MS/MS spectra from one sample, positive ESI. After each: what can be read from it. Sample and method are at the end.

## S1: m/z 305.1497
[83.049,2%][C5H7O+] [95.049,2%][C6H7O+] [97.005,6%] [101.060,3%][C5H9O2+] [111.020,5%] [111.044,2%][C6H7O2+ (loss of C10H14N2O2)] [114.091,3%][C6H12NO+ (loss of C10H9NO3)] [144.077,2%] [189.104,2%] [195.078,4%] [200.107,3%][C13H14NO+ (loss of C3H7NO3)] [226.111,3%][C14H14N2O+•] [229.098,4%][C13H13N2O2+ (loss of C3H8O2)] [240.126,4%][C15H16N2O+•] [243.113,2%][C14H15N2O2+ (loss of C2H6O2)] [243.150,2%][C15H19N2O+ (loss of CH2O3)] [255.077,3%] [255.150,10%] [259.107,2%][C14H15N2O3+ (loss of C2H6O)] [259.145,21%][C15H19N2O2+ (loss of CH2O2)] [261.124,4%][C14H17N2O3+ (loss of C2H4O)] [273.088,2%] [273.124,4%][C15H17N2O3+ (loss of CH4O)] [273.160,10%] [287.103,6%] [287.139,9%][C16H19N2O3+ (loss of H2O)] [288.086,2%] [305.151,100%][C16H21N2O4+ (precursor)]
The ion is C16H21N2O4+. A better scan would help confirm this. Retention time: 163 s.

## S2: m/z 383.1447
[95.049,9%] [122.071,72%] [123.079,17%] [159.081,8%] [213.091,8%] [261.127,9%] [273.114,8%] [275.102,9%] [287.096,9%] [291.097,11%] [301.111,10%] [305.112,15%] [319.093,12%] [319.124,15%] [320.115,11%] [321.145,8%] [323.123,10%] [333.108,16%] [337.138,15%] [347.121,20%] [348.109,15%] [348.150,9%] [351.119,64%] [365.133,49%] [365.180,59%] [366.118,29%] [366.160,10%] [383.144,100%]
Losses from the precursor: NH3 to 366.118, H2O to 365.133, CH4O to 351.119, CH2O2 to 337.138. Low-mass fragments fit 122.071 C6H8N3+, 95.049 C6H7O+. Retention time: 180 s.

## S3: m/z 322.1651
[81.034,2%][C5H5O+] [95.049,2%][C6H7O+] [97.029,2%][C5H5O2+] [97.065,2%][C6H9O+] [99.044,1%][C5H7O2+] [101.060,2%][C5H9O2+] [111.044,8%][C6H7O2+] [113.060,2%][C6H9O2+] [124.076,3%][C7H10NO+ (loss of C10H14O4)] [125.060,2%][C7H9O2+ (loss of C10H15NO3)] [141.055,2%][C7H9O3+ (loss of C10H15NO2)] [144.066,1%][C6H10NO3+ (loss of C11H14O2)] [162.092,5%][C10H12NO+ (loss of C7H12O4)] [230.100,1%] [230.154,3%][C15H20NO+ (loss of C2H4O4)] [248.128,2%][C14H18NO3+ (loss of C3H6O2)] [258.115,1%] [258.149,2%][C16H20NO2+ (loss of CH2O2 + H2O)] [262.110,1%] [276.125,4%] [276.161,2%][C16H22NO3+ (loss of CH2O2)] [277.120,1%] [304.122,2%] [304.157,4%] [304.192,2%] [305.114,3%] [305.150,3%] [322.166,100%][C17H24NO5+ (precursor)]
Ion C17H24NO5+, likely [M+H]+ of C17H23NO5; structure open. Retention time: 170 s.

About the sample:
MS platform: Q Exactive
Study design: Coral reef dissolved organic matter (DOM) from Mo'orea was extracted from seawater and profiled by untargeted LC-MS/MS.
Run type: standard
Method: Q Exactive LC-MS/MS, PPL extract
Title: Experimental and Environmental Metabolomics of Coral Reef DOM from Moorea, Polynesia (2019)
